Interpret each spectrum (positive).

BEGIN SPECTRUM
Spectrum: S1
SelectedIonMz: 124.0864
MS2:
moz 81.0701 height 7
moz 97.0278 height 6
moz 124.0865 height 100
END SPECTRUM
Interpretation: Ion formula C6H10N3+; adduct and structure open. A better scan would help confirm this. Retention time: 7.8 min.

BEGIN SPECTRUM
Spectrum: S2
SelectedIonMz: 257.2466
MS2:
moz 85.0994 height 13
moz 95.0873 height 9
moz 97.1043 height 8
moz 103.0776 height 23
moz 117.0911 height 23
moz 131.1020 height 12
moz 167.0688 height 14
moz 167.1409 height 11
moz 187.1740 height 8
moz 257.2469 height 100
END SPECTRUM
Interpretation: Ion C16H33O2+, likely [M+H]+ of C16H32O2; structure open. Retention time: 7.7 min.

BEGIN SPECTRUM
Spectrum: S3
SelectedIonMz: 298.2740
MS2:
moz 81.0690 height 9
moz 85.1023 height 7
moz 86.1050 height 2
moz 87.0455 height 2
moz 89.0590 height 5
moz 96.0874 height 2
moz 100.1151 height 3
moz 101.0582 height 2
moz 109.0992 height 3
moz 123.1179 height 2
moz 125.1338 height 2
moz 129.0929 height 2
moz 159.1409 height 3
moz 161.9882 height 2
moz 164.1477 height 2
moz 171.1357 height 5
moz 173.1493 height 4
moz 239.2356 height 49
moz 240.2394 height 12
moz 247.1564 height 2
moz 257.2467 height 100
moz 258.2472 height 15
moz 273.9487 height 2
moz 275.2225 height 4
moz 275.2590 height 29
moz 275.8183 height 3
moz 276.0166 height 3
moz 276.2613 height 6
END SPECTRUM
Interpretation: Tentative composition C18H36NO2+. A better scan would help confirm this. Estimated probability 0.84. Retention time: 7.8 min.

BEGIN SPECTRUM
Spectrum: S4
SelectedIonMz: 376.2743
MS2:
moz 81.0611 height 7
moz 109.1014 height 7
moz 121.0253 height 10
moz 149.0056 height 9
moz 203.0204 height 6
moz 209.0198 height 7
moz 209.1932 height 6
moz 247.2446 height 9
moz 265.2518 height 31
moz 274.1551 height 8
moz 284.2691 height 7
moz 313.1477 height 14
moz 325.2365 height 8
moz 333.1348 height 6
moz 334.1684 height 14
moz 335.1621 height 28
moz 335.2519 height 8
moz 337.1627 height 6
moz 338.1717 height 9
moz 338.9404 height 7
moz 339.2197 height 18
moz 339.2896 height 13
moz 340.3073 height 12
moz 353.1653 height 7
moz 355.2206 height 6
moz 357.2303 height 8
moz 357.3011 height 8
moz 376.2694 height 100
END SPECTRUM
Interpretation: Low-mass fragments fit 109.1014 C8H13+. Retention time: 7.4 min.

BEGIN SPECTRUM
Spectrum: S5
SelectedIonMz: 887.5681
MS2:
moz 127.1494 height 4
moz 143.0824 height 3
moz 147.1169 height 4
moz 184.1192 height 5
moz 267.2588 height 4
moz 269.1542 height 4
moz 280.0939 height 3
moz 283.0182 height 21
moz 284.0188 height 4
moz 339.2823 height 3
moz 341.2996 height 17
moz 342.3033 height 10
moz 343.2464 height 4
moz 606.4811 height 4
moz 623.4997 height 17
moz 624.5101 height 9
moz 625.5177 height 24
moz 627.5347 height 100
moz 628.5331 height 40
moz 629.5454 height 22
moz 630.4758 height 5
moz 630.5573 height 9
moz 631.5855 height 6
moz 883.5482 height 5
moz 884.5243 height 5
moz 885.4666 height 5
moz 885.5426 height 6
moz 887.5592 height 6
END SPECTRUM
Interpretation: Tentatively the lipid PI 38:4 (C47H83O13P, [M+H]+). A better scan would help confirm this. Estimated probability 0.70. Retention time: 7.4 min.

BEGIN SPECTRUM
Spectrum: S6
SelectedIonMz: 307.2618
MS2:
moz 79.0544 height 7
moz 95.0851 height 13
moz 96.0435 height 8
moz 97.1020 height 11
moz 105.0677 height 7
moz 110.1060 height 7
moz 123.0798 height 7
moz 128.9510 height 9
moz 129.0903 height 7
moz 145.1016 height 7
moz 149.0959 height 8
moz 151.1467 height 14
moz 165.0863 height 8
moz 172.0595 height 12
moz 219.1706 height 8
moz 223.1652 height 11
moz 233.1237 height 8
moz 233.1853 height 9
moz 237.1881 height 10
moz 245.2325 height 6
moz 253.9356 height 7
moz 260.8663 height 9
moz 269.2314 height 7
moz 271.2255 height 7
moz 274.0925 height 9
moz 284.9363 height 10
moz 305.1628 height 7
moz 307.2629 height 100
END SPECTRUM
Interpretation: Tentative composition C20H35O2+. Retention time: 7.6 min.

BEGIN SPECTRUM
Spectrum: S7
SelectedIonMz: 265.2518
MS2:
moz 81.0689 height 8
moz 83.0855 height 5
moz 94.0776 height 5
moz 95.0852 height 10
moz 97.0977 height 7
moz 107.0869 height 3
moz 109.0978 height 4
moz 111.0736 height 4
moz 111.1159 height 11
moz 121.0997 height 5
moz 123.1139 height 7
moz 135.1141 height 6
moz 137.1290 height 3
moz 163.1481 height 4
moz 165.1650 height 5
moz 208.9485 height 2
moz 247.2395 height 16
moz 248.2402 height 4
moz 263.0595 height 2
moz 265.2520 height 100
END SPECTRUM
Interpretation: Likely the lipid FA 18:1 (C18H34O2, [M+H-H2O]+). A better scan would help confirm this. Estimated probability 0.87. Retention time: 8.0 min.

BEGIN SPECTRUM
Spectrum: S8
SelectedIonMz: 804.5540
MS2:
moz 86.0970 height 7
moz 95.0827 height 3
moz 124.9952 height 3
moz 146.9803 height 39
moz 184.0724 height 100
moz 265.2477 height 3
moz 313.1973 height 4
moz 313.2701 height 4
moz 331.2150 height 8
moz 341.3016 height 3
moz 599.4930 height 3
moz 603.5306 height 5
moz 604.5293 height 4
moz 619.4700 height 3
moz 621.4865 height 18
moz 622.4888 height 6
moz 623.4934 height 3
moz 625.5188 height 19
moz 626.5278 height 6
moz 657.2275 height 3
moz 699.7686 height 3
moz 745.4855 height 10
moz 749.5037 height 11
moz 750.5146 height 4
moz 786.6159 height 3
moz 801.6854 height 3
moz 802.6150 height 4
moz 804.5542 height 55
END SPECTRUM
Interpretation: Likely the lipid PC 38:7 (C46H78NO8P, [M+H]+). Estimated probability 0.89. Retention time: 7.8 min.

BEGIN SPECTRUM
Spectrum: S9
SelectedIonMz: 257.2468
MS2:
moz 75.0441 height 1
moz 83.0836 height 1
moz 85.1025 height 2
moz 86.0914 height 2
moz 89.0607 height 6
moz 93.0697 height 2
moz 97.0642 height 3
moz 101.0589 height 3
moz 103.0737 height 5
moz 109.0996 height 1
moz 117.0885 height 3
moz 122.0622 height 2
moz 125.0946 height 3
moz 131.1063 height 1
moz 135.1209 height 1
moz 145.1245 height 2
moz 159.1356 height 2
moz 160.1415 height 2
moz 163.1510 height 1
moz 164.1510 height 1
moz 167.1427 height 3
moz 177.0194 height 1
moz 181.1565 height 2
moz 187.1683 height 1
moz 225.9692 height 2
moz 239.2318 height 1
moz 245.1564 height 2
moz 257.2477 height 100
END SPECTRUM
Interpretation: Ion formula C16H33O2+; adduct and structure open. A better scan would help confirm this. Retention time: 7.7 min.

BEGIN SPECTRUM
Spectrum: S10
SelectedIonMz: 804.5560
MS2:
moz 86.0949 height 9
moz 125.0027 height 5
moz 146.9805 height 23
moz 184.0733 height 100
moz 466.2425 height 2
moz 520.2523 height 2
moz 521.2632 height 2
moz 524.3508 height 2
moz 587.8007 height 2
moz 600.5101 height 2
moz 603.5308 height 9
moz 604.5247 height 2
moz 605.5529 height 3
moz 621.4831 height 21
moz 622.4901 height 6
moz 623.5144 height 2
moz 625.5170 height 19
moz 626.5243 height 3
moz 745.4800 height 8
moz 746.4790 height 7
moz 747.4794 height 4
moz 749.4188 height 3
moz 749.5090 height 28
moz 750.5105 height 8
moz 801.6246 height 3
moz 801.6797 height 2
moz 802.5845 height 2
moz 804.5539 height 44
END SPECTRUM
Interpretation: Likely the lipid PC 38:7 (C46H78NO8P, [M+H]+). Estimated probability 0.88. Retention time: 8.0 min.

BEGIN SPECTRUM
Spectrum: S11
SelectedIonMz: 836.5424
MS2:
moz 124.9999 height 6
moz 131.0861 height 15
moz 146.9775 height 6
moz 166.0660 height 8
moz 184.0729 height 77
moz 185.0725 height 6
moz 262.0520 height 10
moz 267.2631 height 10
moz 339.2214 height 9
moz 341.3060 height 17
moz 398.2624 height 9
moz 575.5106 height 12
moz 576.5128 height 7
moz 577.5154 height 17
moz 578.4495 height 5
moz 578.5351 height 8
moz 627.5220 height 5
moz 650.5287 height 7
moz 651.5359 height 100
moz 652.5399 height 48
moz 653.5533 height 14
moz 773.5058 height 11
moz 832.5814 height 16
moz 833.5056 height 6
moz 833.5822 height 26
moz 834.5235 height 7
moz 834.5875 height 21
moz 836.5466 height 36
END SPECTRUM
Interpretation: Ion formula C46H79NO10P+; adduct and structure open. Class: Glycerophospholipids. Estimated probability 0.98. Retention time: 7.9 min.

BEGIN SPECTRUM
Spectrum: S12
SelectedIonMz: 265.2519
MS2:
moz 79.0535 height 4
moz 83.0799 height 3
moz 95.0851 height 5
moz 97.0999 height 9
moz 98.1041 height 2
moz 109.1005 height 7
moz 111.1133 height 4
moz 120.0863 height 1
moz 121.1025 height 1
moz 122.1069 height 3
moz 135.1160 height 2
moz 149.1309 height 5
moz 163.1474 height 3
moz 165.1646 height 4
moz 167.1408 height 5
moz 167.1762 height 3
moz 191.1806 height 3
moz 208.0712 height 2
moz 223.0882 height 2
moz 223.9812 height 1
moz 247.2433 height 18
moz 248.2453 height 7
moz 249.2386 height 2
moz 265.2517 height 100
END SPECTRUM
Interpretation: Ion formula C18H33O+; adduct and structure open. A better scan would help confirm this. Retention time: 8.0 min.

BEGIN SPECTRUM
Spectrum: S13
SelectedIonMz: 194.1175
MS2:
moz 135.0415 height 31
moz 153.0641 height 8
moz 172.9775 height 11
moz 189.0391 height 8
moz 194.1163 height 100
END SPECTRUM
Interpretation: Tentative composition C11H16NO2+. Retention time: 7.4 min.

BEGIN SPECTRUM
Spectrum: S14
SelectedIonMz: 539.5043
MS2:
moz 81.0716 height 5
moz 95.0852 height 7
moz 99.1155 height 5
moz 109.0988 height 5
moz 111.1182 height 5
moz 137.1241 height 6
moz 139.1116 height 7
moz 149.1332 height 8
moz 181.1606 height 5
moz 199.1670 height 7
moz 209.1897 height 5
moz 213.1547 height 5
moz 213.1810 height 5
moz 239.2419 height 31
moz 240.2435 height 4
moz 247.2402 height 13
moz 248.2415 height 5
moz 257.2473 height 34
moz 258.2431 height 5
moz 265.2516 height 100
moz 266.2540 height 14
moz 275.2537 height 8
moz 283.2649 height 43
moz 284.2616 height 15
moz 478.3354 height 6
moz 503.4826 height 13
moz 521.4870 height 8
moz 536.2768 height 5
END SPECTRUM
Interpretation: Tentative composition C34H67O4+. A better scan would help confirm this. Estimated probability 0.81. Retention time: 8.0 min.

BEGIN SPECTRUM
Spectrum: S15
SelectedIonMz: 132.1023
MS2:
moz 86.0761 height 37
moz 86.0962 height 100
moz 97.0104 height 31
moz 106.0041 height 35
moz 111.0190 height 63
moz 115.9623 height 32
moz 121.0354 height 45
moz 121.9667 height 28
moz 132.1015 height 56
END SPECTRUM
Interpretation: Ion C6H14NO2+, likely [M+H]+ of C6H13NO2; structure open. Some main peaks are unassigned, so the spectrum may be mixed. Retention time: 7.9 min.

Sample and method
Source: Mus musculus
Acquired on: Bruker impact HD (Q-TOF)
Study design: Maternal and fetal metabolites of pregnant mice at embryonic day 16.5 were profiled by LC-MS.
Time: embryonic day 16.5
Study: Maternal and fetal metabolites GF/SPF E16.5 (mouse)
